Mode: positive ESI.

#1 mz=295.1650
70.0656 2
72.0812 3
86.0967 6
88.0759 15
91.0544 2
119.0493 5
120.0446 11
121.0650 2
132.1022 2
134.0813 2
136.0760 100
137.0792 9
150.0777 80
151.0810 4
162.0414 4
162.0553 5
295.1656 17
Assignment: Tentatively H-Tyr-Leu-OH, CC(C)CC(NC(=O)C(N)Cc1ccc(O)cc1)C(=O)O or a related isomer (C15H22N2O4, [M+H]+). Likely class: Carboxylic acids and derivatives. Estimated probability 0.70. RT 116 s.
Chance of each structure for C15H22N2O4 [M+H]+: H-Tyr-Ile-OH, CCC(C)C(NC(=O)C(N)Cc1ccc(O)cc1)C(=O)O (0.15); H-Tyr-Leu-OH, CC(C)CC(NC(=O)C(N)Cc1ccc(O)cc1)C(=O)O (0.03); something else (0.82)
Assigned peaks: m/z 86.0967 C5H12N+; m/z 88.0759 C4H10NO+; m/z 119.0493 C8H7O+; m/z 120.0446 C7H6NO+; m/z 136.0760 C8H10NO+; m/z 162.0553 C9H8NO2+; m/z 295.1656 C15H23N2O4+ precursor

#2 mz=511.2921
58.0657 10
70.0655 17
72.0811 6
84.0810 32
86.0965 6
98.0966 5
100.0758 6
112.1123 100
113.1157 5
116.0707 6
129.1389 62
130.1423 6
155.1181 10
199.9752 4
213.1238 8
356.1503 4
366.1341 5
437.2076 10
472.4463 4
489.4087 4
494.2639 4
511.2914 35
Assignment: Best ion formula, uncertain: C28H39N4O5+. Estimated probability 0.66. RT 117 s.
Assigned peaks: m/z 58.0657 C3H8N+; m/z 70.0655 C4H8N+; m/z 72.0811 C4H10N+; m/z 84.0810 C5H10N+; m/z 86.0965 C5H12N+; m/z 98.0966 C6H12N+; m/z 100.0758 C5H10NO+; m/z 112.1123 C7H14N+; m/z 116.0707 C5H10NO2+; m/z 129.1389 C7H17N2+; m/z 155.1181 C8H15N2O+; m/z 213.1238 C10H17N2O3+; m/z 356.1503 C20H22NO5+; m/z 366.1341 C21H20NO5+; m/z 437.2076 C25H29N2O5+ (loss of C3H10N2); m/z 511.2914 C28H39N4O5+ precursor

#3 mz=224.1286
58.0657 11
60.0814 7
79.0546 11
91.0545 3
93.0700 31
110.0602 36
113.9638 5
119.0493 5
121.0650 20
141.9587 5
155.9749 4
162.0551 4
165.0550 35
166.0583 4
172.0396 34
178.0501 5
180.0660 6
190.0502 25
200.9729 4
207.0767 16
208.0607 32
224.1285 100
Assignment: Best ion formula, uncertain: C12H18NO3+. Estimated probability 0.78. RT 117 s.
Assigned peaks: m/z 58.0657 C3H8N+; m/z 60.0814 C3H10N+; m/z 79.0546 C6H7+; m/z 91.0545 C7H7+; m/z 93.0700 C7H9+; m/z 110.0602 C6H8NO+; m/z 119.0493 C8H7O+; m/z 121.0650 C8H9O+; m/z 162.0551 C9H8NO2+ (loss of C3H10O); m/z 165.0550 C9H9O3+ (loss of C3H9N); m/z 180.0660 C9H10NO3+ (loss of C3H8); m/z 224.1285 C12H18NO3+ precursor

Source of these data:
Source: Mus musculus
MS platform: Q Exactive
Preparation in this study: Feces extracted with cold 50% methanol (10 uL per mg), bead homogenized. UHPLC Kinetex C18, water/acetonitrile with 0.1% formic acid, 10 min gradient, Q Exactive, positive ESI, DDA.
Material: feces
Method: C18 positive mode DDA Q Exactive
Title: Maternal Infant Mouse Antibiotics
